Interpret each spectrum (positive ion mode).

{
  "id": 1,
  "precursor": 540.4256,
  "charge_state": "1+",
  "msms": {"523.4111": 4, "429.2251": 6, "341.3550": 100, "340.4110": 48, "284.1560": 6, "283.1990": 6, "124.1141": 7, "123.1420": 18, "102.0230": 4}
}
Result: Ion formula C31H58NO6+; adduct and structure open. A better scan would help confirm this. Some main peaks are unassigned, so the spectrum may be mixed. tR 1155 s.

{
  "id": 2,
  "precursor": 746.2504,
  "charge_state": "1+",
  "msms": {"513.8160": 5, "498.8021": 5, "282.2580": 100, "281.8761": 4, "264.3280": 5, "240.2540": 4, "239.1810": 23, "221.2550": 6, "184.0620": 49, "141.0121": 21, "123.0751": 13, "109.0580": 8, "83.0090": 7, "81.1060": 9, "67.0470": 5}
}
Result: Tentative composition C32H44NO19+. A better scan would help confirm this. tR 1154 s.

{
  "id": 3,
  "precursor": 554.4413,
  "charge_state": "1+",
  "msms": {"521.4250": 7, "500.4240": 5, "342.3271": [100, "C25H42+•"], "341.3370": 99, "340.3330": 42, "285.2620": 8, "284.1860": 11, "283.2640": 6, "133.0020": 8, "124.1520": 11, "123.1260": 18, "102.0750": 6, "89.0270": 4}
}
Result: Ion formula C32H60NO6+; adduct and structure open. Class: Fatty Acyls. A better scan would help confirm this. (p = 0.94). tR 1154 s.

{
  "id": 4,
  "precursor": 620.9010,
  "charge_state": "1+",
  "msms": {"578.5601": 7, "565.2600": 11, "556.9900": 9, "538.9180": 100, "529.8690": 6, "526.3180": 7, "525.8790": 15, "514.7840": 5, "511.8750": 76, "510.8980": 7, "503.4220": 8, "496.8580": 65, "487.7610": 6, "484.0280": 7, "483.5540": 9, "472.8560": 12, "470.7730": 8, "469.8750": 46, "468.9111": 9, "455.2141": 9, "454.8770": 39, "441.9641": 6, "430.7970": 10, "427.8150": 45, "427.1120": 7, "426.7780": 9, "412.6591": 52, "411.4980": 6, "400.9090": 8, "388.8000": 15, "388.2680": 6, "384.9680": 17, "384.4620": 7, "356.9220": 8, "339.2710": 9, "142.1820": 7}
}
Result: Reads as inorganic or metal-containing ion. (p = 0.65). tR 1154 s.

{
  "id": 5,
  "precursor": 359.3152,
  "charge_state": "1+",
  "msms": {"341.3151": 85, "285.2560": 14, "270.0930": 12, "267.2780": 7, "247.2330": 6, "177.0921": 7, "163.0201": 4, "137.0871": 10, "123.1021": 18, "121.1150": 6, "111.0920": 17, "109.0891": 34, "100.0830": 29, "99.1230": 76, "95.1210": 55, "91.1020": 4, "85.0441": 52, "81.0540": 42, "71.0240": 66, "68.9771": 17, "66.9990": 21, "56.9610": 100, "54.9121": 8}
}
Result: Ion formula C21H43O4+; adduct and structure open. A better scan would help confirm this. Some main peaks are unassigned, so the spectrum may be mixed. tR 1155 s.

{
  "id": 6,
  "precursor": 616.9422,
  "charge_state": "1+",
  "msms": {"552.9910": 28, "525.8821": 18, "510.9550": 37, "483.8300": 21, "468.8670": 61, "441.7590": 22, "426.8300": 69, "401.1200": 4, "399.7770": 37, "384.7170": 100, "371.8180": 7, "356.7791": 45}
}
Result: Reads as inorganic or metal-containing ion. (p = 0.65). tR 1153 s.

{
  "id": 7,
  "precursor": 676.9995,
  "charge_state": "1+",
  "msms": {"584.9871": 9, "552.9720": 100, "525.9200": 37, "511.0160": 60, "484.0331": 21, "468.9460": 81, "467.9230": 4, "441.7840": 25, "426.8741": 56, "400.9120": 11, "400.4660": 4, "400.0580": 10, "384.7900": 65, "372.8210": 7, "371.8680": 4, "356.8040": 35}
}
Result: Reads as inorganic or metal-containing ion. (p = 0.65). tR 1156 s.

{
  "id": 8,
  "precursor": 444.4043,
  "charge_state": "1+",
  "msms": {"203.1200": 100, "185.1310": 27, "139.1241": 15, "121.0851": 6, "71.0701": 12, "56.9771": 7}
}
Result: Ion formula C26H54NO4+; adduct and structure open. A better scan would help confirm this. Some main peaks are unassigned, so the spectrum may be mixed. tR 1155 s.

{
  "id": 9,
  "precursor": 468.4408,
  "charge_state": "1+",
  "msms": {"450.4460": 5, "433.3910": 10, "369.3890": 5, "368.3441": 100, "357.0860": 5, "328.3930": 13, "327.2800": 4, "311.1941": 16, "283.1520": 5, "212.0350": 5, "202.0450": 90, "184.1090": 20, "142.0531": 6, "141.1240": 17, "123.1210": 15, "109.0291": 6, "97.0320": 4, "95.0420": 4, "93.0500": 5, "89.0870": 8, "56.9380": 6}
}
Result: Tentative composition C29H58NO3+. tR 1155 s.

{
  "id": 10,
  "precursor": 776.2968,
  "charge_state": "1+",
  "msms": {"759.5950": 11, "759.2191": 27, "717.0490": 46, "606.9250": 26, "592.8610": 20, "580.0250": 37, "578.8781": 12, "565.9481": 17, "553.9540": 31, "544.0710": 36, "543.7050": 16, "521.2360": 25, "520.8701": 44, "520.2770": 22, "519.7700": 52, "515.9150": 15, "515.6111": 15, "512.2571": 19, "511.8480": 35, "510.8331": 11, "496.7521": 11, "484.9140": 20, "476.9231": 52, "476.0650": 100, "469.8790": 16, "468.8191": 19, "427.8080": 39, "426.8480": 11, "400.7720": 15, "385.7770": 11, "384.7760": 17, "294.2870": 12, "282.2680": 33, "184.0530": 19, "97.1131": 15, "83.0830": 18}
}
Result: Tentative composition C34H50NO19+. Some main peaks are unassigned, so the spectrum may be mixed. tR 1153 s.

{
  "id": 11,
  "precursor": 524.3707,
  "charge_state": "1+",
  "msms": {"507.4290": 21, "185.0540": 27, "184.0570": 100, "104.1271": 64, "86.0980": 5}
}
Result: Tentative composition C26H55NO7P+. tR 1154 s.

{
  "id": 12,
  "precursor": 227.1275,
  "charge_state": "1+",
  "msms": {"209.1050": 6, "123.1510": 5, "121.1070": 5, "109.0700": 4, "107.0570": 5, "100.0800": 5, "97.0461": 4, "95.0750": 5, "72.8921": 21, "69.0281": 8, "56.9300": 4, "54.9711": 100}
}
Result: Ion formula C12H19O4+; adduct and structure open. A better scan would help confirm this. Some main peaks are unassigned, so the spectrum may be mixed. tR 1154 s.

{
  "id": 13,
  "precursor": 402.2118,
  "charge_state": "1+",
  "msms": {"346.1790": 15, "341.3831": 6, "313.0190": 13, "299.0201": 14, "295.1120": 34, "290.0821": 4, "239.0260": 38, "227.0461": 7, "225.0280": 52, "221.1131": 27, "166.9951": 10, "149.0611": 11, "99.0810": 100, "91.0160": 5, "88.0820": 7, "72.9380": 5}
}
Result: Reads as siloxane background ion. A better scan would help confirm this. (p = 0.93). tR 1154 s.

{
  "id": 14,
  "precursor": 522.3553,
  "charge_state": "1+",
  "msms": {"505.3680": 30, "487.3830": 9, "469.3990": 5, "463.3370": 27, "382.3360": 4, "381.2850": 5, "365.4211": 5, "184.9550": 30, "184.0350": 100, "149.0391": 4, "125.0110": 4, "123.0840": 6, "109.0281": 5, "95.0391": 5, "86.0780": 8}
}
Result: Tentative composition C26H53NO7P+. A better scan would help confirm this. tR 1153 s.

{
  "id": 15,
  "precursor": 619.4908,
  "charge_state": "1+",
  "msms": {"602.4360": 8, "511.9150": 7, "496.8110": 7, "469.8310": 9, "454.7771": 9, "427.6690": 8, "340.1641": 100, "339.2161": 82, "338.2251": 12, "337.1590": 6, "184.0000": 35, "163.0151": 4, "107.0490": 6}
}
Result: Tentative composition C36H68NaO6+. tR 1155 s.

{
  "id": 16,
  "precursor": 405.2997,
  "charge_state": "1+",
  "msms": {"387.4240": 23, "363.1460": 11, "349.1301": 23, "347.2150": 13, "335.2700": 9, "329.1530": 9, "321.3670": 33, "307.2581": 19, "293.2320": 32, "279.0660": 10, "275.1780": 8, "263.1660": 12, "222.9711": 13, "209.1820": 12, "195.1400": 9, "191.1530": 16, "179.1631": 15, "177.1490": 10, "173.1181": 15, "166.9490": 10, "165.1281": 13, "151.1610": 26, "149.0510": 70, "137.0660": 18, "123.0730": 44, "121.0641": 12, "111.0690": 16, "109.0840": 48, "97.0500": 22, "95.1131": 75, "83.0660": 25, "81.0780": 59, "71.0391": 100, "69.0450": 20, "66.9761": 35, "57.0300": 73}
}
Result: Ion formula C25H41O4+; adduct and structure open. A better scan would help confirm this. Some main peaks are unassigned, so the spectrum may be mixed. tR 1154 s.

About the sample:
Sample origin: Homo sapiens
MS platform: Orbitrap Eclipse
Preparation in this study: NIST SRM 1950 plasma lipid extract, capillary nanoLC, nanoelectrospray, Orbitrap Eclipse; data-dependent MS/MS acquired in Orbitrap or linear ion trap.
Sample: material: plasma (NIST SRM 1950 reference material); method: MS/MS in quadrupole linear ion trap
Project: Maximizing MS/MS Acquisition for Lipidomics Using Capillary Separation and Orbitrap Tribrid Mass Spectrometer
